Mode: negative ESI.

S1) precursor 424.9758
m/z 78.958,999(O3P- metaphosphate) 96.968,54(H2O4P- dihydrogen phosphate) 134.046,384(C4H8NO4-) 158.925,472 164.071,29 174.978,12 192.989,11 198.916,16 210.999,41 237.091,25 260.889,19 272.958,66 312.948,50 323.027,17 328.046,62 346.053,18 408.012,49
Result: Likely Uridine 5'-diphosphate, O=c1ccn(C2OC(COP(=O)(O)OP(=O)(O)O)C(O)C2O)c(=O)[nH]1 (C9H14N2O12P2, [M+Na-2H]-). This ion alone may not settle the call. (p = 0.84).

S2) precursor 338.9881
m/z 72.992,64(C2HO3-) 78.958,901(O3P-) 88.039,81 92.927,100 94.924,128 96.968,999(H2O4P-) 98.955,50 116.927,173 128.035,39 138.980,41(C2H4O5P-) 143.045,55 146.081,41 158.925,119 164.071,76 176.935,85 218.104,43 218.865,41 241.011,176
Result: Ion C6H13O12P2-, likely [M-H]- of C6H14O12P2; structure open. A better scan would help confirm this. (p = 0.93).
Structure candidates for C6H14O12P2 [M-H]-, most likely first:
Fructose 2,6-bisphosphate, O=P(O)(O)OCC1OC(CO)(OP(=O)(O)O)C(O)C1O, p=28%
O=P(O)(O)OC1C(O)OC(CO)C(O)C1OP(=O)(O)O, p=14%
1,6-di-O-phosphono-fructose, O=C(COP(=O)(O)O)C(O)C(O)C(O)COP(=O)(O)O, p=8%
Fosfructose, O=P(O)(O)OCC1OC(O)(COP(=O)(O)O)C(O)C1O, p=6%
Glucose-1,6-diphosphate, O=P(O)(O)OCC1OC(OP(=O)(O)O)C(O)C(O)C1O, p=5%
none of these, p=39%

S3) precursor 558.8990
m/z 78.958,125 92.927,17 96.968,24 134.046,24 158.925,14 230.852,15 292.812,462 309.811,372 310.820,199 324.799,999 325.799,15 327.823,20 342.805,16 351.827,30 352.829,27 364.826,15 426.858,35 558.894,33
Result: Likely inorganic or metal-containing ion. (p = 0.80).

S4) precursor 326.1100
m/z 59.013,70(C2H3O2-) 78.958,34 134.046,999 135.051,23 164.071,20 266.089,19
Result: Likely Adenosine, Nc1ncnc2c1ncn2C1OC(CO)C(O)C1O (C10H13N5O4, [M+CH3COO]-). (p = 0.72).
Structure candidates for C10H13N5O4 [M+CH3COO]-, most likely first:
Adenosine, Nc1ncnc2c1ncn2C1OC(CO)C(O)C1O, p=72%
none of these, p=28%

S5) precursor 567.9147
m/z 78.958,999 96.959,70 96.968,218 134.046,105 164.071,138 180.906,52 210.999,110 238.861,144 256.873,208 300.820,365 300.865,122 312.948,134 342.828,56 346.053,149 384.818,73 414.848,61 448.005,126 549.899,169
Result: Likely inorganic or metal-containing ion. (p = 0.80).

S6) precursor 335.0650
m/z 78.958,475(O3P-) 89.024,41(C3H5O3-) 94.923,501 96.959,34 96.968,218(H2O4P-) 110.984,112(CH4O4P-) 125.034,999(C5H5N2O2-) 136.917,35 138.913,33 154.927,94 156.925,80 164.071,44(C9H10NO2- loss of C2H6NO6P) 191.011,67(C6H8O5P- loss of C5H8N2O3) 209.019,56(C8H5N2O5- loss of C3H11O3P) 237.092,140 260.890,59 278.859,55 280.857,62
Result: Tentatively COP(=O)(O)OCC1OC(n2cc(C)c(=O)[nH]c2=O)CC1O or a related isomer (C11H17N2O8P, [M-H]-). (p = 0.50).

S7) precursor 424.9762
m/z 78.958,999(O3P- metaphosphate) 96.968,54(H2O4P- dihydrogen phosphate) 134.046,398(C4H8NO4-) 158.925,466 164.071,17 174.978,12 198.916,15 210.999,35 237.091,13 260.888,21 272.958,62 312.949,41 323.028,14 328.046,54 346.054,18 408.013,46
Result: Likely Uridine 5'-diphosphate, O=c1ccn(C2OC(COP(=O)(O)OP(=O)(O)O)C(O)C2O)c(=O)[nH]1 (C9H14N2O12P2, [M+Na-2H]-). This ion alone may not settle the call. (p = 0.84).

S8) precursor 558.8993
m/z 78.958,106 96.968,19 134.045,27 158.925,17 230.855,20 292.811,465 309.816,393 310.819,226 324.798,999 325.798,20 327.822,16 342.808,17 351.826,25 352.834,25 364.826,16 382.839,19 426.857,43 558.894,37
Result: Likely inorganic or metal-containing ion. (p = 0.80).

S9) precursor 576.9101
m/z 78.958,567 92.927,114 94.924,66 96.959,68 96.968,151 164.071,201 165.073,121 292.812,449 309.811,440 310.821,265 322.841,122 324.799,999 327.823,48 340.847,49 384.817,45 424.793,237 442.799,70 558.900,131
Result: Likely inorganic or metal-containing ion. (p = 0.80).

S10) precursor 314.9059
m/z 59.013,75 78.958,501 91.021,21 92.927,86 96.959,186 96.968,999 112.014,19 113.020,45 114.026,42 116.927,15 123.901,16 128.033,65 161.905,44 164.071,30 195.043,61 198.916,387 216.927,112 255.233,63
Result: Likely inorganic or metal-containing ion. (p = 0.80).

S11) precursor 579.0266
m/z 78.958,999(O3P-) 92.927,73 94.924,34 96.968,253(H2O4P-) 111.019,346(C4H3N2O2-) 134.046,96(C4H8NO4-) 150.041,90 158.925,643 164.071,69(C9H10NO2-) 192.989,48(C5H6O6P-) 210.999,36 254.991,108 272.958,119 290.965,31 305.020,81(C14H10O6P-) 323.027,126 384.986,67 402.998,209
Result: [M-H]- of C15H22N2O18P2; probably Uridine 5'-diphosphoglucuronic acid, O=C(O)C1OC(OP(=O)(O)OP(=O)(O)OCC2OC(n3ccc(=O)[nH]c3=O)C(O)C2O)C(O)C(O)C1O or a near isomer. (p = 0.87).
Structure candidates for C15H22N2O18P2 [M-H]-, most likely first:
Uridine 5'-diphosphoglucuronic acid, O=C(O)C1OC(OP(=O)(O)OP(=O)(O)OCC2OC(n3ccc(=O)[nH]c3=O)C(O)C2O)C(O)C(O)C1O, p=87%
none of these, p=13%

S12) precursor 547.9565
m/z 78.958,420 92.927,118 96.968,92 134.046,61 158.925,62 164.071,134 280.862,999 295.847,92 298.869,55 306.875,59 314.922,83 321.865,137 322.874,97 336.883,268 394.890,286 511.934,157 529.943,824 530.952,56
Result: Likely inorganic or metal-containing ion. (p = 0.80).

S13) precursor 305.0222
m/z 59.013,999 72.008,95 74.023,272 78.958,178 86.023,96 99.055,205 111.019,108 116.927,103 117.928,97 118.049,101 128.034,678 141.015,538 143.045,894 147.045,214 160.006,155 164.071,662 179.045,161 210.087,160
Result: Tentative composition C15H10ClO5-. The call may need more than this one scan. Much of the strong signal is not assigned to this ion.

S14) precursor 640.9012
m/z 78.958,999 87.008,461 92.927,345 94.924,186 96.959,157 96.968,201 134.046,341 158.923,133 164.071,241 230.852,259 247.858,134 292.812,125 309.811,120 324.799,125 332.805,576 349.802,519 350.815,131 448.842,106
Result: Likely inorganic or metal-containing ion. (p = 0.80).

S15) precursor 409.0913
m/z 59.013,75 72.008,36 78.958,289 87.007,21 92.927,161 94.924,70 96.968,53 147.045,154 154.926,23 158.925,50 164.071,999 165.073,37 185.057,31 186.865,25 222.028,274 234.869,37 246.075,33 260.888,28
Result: Tentative formulas, best first: C16H18N4O7P- (63% of fragment height). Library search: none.

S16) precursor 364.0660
m/z 59.013,45(C2H3O2-) 72.008,62 78.958,475(O3P-) 94.924,57 96.968,999(H2O4P-) 102.018,34 124.006,87 130.065,65 147.045,149 158.060,49 164.071,568 176.912,160 183.091,47 200.953,89 201.103,31 217.096,52 222.028,166 245.091,218
Result: Ion C10H15N5O8P-, likely [M-H]- of C10H16N5O8P; structure open. (p = 0.76).

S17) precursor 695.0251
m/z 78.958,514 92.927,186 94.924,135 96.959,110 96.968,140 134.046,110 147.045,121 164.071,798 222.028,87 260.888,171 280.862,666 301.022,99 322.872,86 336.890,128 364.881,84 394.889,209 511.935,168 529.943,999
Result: Likely inorganic or metal-containing ion. (p = 0.80).

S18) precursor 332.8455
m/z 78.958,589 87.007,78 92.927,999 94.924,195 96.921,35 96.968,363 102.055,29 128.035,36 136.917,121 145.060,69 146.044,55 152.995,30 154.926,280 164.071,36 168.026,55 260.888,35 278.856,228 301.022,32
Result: Likely inorganic or metal-containing ion. (p = 0.80).

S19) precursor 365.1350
m/z 59.013,116(C2H3O2-) 72.008,122(C2H2NO2-) 74.024,119(C2H4NO2-) 78.958,652 96.968,999 102.019,86(C3H4NO3-) 130.065,249(C9H8N-) 134.046,91(C4H8NO4-) 147.045,128(C9H7O2-) 156.081,83(C11H10N-) 158.060,172(C10H8NO-) 164.071,489(C9H10NO2-) 165.075,96 183.091,173(C12H11N2- loss of C5H10O7) 200.954,179 201.102,116(C12H13N2O- loss of C5H8O6) 217.096,191(C12H13N2O2- loss of C5H8O5) 245.091,690(C13H13N2O3- loss of C4H8O4)
Result: Tentative composition C17H21N2O7-. (p = 0.71).

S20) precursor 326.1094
m/z 59.013,70(C2H3O2-) 78.958,48 96.968,11 134.046,999 135.051,23 147.045,15 164.071,61(C9H10NO2- loss of C3H6N4O4) 266.090,17
Result: Likely Adenosine, Nc1ncnc2c1ncn2C1OC(CO)C(O)C1O (C10H13N5O4, [M+CH3COO]-). Likely class: Purine nucleosides. (p = 0.71).
Structure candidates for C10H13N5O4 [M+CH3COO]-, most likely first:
Adenosine, Nc1ncnc2c1ncn2C1OC(CO)C(O)C1O, p=71%
none of these, p=29%

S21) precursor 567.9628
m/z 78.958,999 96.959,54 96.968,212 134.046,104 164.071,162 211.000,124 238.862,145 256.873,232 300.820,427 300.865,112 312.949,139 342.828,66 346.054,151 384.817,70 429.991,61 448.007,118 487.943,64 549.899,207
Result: Likely inorganic or metal-containing ion. (p = 0.80).

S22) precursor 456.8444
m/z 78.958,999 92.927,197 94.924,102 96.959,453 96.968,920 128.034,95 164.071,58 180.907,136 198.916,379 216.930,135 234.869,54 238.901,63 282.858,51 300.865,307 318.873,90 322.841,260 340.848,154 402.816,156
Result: Likely inorganic or metal-containing ion. (p = 0.80).

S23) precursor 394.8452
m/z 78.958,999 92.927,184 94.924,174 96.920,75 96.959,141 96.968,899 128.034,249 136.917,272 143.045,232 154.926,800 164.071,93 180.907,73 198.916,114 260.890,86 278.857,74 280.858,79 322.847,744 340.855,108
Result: Likely inorganic or metal-containing ion. (p = 0.80).

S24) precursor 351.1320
m/z 72.008,99(C2H2NO2-) 78.958,11 92.927,21 103.054,14 147.045,404(C9H7O2-) 148.047,18 164.071,999(C9H10NO2- loss of C9H10NNaO2) 165.073,40
Result: Ion C18H20N2NaO4-, likely [M+Na-2H]- of C18H22N2O4; structure open. This ion alone may not settle the call. (p = 0.70).

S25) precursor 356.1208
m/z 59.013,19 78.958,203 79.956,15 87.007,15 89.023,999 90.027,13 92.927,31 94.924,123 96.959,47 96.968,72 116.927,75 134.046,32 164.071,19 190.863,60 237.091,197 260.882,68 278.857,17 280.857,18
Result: Fragments with one fitting formula: 89.023 C3H5O3-. No formula scored well. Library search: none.

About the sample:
Organism listed for the study: Rattus norvegicus
MS platform: Thermo Q Exactive HF-X Orbitrap
Sample: method: negative ion mode, reversed phase HSS T3; material: Rat H9C2 cell line; chromatography: Reversed phase; ACQUITY UPLC HSS T3 (100 x 2.1mm,1.8um)
Study: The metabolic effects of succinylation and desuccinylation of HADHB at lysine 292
